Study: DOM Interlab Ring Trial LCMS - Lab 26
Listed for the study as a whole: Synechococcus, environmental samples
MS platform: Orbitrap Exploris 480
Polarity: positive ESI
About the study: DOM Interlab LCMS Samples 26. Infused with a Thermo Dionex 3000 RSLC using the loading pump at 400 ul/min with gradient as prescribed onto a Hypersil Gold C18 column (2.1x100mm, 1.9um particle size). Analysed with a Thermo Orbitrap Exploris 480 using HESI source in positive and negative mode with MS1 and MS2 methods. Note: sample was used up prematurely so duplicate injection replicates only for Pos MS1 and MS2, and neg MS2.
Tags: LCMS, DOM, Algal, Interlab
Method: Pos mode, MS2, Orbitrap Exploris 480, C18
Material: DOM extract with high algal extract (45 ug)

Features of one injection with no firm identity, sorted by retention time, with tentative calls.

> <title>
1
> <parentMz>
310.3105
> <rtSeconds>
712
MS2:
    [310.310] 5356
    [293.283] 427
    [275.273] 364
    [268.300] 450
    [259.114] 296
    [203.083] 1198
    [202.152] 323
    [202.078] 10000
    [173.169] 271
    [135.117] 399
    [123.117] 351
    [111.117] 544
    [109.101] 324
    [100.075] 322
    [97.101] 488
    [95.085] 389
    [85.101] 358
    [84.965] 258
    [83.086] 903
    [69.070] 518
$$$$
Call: Ion formula C20H40NO+; adduct and structure open. A better scan would help confirm this. Much of the strong signal is not assigned to this ion.

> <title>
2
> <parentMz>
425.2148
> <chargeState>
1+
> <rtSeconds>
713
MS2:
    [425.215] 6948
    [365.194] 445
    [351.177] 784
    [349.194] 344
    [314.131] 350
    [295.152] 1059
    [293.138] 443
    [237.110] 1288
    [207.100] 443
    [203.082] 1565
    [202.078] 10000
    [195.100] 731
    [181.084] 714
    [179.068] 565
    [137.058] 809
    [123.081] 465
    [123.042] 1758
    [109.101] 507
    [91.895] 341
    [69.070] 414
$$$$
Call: Likely formula C20H34O8 ([M+Na]+, ion C20H34NaO8+). A better scan would help confirm this.
Fragment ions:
- m/z 425.215 C20H34NaO8+ precursor
- m/z 365.194 C18H30NaO6+ (loss of C2H4O2)
- m/z 351.177 C17H28NaO6+ (loss of C3H6O2)
- m/z 295.152 C14H24NaO5+
- m/z 237.110 C11H18NaO4+
- m/z 207.100 C10H16NaO3+
- m/z 195.100 C9H16NaO3+
- m/z 181.084 C8H14NaO3+
- m/z 179.068 C8H12NaO3+
- m/z 137.058 C6H10NaO2+
- m/z 123.042 C5H8NaO2+
- m/z 109.101 C8H13+
- m/z 69.070 C5H9+

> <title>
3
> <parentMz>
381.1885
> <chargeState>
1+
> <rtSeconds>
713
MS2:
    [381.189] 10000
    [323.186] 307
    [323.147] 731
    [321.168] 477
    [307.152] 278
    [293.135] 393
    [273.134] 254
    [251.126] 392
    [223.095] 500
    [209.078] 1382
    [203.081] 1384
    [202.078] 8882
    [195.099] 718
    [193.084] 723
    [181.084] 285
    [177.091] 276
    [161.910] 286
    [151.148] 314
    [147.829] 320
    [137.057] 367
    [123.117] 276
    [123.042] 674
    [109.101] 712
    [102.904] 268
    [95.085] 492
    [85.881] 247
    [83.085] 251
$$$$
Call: Likely formula C18H30O7 ([M+Na]+, ion C18H30NaO7+).

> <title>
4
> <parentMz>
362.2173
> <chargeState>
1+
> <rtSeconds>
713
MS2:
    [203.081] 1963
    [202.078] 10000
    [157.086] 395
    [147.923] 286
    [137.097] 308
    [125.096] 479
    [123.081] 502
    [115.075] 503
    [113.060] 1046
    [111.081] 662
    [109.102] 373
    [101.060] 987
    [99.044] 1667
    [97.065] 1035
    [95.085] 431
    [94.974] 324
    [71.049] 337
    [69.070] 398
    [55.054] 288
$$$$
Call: Ion formula probably C17H32NO7+. Another ion of the same compound would help confirm this. Much of the strong signal is not assigned to this ion.

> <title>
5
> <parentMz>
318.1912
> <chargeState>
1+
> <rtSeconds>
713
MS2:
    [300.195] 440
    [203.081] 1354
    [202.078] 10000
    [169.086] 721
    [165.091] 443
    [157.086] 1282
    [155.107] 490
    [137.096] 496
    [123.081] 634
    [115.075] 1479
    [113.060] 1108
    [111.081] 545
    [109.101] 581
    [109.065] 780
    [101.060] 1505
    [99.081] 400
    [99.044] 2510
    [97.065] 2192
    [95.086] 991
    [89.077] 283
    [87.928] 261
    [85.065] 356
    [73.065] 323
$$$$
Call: Ion formula probably C15H28NO6+. The call may need more than this one scan. Much of the strong signal is not assigned to this ion.

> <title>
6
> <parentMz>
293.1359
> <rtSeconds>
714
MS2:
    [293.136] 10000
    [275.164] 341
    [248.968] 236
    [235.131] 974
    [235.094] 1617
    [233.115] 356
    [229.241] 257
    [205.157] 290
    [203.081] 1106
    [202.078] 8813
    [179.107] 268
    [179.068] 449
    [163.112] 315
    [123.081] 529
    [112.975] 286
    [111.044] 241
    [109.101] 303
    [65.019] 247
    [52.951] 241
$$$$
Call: Ion formula probably C14H22NaO5+. The call may need more than this one scan.

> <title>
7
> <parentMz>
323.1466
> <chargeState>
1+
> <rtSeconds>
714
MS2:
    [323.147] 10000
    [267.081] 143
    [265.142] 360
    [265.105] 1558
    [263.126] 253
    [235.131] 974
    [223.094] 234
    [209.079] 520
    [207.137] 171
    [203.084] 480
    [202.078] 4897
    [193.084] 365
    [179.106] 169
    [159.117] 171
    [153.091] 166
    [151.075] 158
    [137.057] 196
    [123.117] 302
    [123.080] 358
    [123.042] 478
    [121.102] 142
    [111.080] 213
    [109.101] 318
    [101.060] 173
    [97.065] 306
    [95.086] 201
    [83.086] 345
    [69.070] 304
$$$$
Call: Ion formula probably C15H24NaO6+.

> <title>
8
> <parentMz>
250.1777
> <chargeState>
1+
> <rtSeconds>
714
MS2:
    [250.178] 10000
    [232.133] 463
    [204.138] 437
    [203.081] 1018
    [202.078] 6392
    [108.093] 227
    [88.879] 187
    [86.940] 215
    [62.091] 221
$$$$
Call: Ion formula C13H25NNaO2+; adduct and structure open. Another ion of the same compound would help confirm this.

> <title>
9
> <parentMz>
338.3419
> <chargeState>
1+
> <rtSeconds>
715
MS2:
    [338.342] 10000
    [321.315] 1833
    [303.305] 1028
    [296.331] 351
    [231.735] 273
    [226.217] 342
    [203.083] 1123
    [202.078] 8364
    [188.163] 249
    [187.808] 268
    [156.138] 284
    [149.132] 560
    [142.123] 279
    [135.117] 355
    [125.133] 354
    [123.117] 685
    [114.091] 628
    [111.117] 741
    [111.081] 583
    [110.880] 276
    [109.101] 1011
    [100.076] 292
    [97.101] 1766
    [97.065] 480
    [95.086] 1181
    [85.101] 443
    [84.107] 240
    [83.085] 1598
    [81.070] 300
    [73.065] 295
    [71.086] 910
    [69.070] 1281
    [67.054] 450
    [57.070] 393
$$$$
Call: Ion formula C22H44NO+; adduct and structure open.
Fragment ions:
- m/z 338.342 C22H44NO+ precursor
- m/z 321.315 C22H41O+ (loss of NH3)
- m/z 303.305 C22H39+ (loss of H2O + NH3)
- m/z 296.331 C20H42N+ (loss of C2H2O)
- m/z 226.217 C14H28NO+
- m/z 149.132 C11H17+
- m/z 135.117 C10H15+
- m/z 125.133 C9H17+
- m/z 123.117 C9H15+
- m/z 114.091 C6H12NO+
- m/z 111.117 C8H15+
- m/z 111.081 C7H11O+
- m/z 109.101 C8H13+
- m/z 97.101 C7H13+
- m/z 97.065 C6H9O+
- m/z 95.086 C7H11+
- m/z 85.101 C6H13+
- m/z 83.085 C6H11+
- m/z 71.086 C5H11+
- m/z 69.070 C5H9+
- m/z 67.054 C5H7+
- m/z 57.070 C4H9+

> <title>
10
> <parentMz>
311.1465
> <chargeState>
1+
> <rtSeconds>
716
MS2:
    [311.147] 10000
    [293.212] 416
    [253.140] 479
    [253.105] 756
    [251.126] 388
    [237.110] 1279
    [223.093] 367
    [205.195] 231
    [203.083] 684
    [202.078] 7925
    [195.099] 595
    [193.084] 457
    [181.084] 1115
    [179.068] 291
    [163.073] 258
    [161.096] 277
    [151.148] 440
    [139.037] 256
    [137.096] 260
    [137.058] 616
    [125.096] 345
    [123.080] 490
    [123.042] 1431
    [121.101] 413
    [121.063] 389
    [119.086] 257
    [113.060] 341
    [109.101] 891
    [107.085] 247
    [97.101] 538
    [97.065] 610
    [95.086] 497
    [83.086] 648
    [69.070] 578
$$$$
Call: Ion formula probably C14H24NaO6+.

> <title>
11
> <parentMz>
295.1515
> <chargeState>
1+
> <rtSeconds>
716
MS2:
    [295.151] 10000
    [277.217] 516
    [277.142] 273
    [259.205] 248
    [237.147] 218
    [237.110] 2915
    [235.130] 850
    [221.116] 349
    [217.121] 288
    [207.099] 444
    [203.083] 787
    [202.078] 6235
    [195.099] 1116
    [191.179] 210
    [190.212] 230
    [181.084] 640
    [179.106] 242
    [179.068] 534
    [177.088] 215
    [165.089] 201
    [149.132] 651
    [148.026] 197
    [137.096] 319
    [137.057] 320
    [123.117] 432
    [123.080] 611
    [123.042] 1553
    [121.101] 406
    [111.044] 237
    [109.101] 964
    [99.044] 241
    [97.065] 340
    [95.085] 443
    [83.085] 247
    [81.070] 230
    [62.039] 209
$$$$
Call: Reads as magnesium adduct ion (MgC16H24O2Na+).

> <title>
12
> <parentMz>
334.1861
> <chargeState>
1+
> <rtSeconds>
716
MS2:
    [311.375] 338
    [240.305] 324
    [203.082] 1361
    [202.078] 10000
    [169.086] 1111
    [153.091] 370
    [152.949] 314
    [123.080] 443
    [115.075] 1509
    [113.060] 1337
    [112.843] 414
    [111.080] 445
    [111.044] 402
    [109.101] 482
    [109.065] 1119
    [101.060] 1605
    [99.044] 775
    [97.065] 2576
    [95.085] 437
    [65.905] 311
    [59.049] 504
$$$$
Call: Ion formula probably C15H28NO7+. Another ion of the same compound would help confirm this.

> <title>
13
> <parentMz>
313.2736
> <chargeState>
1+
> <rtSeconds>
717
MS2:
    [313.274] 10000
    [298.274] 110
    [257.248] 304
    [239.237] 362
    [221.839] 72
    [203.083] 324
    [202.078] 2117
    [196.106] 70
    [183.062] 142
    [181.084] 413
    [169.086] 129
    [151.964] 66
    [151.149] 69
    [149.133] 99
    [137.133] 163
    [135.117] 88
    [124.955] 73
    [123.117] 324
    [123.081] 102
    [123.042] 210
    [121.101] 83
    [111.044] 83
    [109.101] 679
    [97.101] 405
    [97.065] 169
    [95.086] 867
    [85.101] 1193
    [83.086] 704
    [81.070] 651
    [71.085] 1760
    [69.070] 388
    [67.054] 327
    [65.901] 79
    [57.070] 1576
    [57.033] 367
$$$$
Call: Ion formula C19H37O3+; adduct and structure open.
Fragment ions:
- m/z 313.274 C19H37O3+ precursor
- m/z 257.248 C16H33O2+ (loss of C3H4O)
- m/z 239.237 C16H31O+ (loss of C3H6O2)
- m/z 149.133 C11H17+
- m/z 137.133 C10H17+
- m/z 135.117 C10H15+
- m/z 123.117 C9H15+
- m/z 109.101 C8H13+
- m/z 97.101 C7H13+
- m/z 97.065 C6H9O+
- m/z 95.086 C7H11+
- m/z 85.101 C6H13+
- m/z 83.086 C6H11+
- m/z 81.070 C6H9+
- m/z 71.085 C5H11+
- m/z 69.070 C5H9+
- m/z 67.054 C5H7+
- m/z 57.070 C4H9+
- m/z 57.033 C3H5O+

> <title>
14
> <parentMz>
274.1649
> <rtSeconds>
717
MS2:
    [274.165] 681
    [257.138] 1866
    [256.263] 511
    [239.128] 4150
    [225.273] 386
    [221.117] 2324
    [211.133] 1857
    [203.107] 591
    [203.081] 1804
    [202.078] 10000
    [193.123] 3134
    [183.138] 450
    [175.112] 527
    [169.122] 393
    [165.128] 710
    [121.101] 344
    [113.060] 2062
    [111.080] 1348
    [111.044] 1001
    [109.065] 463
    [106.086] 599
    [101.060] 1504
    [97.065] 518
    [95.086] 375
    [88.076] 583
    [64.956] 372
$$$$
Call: Likely formula C13H20O5 ([M+NH4]+, ion C13H24NO5+).
Fragment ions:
- m/z 274.165 C13H24NO5+ precursor
- m/z 257.138 C13H21O5+ (loss of NH3)
- m/z 239.128 C13H19O4+ (loss of H2O + NH3)
- m/z 221.117 C13H17O3+ (loss of 2 H2O + NH3)
- m/z 211.133 C12H19O3+ (loss of CH5NO2)
- m/z 203.107 C13H15O2+ (loss of H9NO3)
- m/z 193.123 C12H17O2+ (loss of CH7NO3)
- m/z 183.138 C11H19O2+ (loss of C2H5NO3)
- m/z 175.112 C12H15O+ (loss of CH9NO4)
- m/z 165.128 C11H17O+
- m/z 113.060 C6H9O2+
- m/z 111.080 C7H11O+
- m/z 111.044 C6H7O2+
- m/z 109.065 C7H9O+
- m/z 101.060 C5H9O2+
- m/z 97.065 C6H9O+

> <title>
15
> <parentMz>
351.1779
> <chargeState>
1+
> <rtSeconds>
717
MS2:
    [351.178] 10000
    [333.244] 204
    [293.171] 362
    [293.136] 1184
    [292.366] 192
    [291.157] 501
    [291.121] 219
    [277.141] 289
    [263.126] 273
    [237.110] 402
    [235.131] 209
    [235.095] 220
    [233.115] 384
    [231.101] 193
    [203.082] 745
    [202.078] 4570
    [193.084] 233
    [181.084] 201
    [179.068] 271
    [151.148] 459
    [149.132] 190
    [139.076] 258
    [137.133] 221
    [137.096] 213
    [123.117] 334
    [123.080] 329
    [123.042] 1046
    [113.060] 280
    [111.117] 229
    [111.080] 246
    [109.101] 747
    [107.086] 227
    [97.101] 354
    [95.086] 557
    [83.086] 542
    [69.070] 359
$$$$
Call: Ion formula probably C17H28NaO6+.

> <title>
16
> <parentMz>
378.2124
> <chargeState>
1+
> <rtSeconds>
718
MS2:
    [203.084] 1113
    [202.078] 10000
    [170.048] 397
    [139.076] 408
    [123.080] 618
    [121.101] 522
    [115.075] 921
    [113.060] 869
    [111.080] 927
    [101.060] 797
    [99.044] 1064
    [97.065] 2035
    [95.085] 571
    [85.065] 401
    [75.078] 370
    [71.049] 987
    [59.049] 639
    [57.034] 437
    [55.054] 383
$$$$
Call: Ion formula probably C17H32NO8+.
Structure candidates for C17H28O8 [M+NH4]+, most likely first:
- C(OCC(COCC1CO1)(COCC1CO1)COCC1CO1)C1CO1: 19%
- not listed: 81%
Fragment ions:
- m/z 139.076 C8H11O2+
- m/z 115.075 C6H11O2+
- m/z 113.060 C6H9O2+
- m/z 111.080 C7H11O+
- m/z 101.060 C5H9O2+
- m/z 99.044 C5H7O2+
- m/z 97.065 C6H9O+
- m/z 95.085 C7H11+
- m/z 85.065 C5H9O+
- m/z 71.049 C4H7O+
- m/z 59.049 C3H7O+
- m/z 57.034 C3H5O+
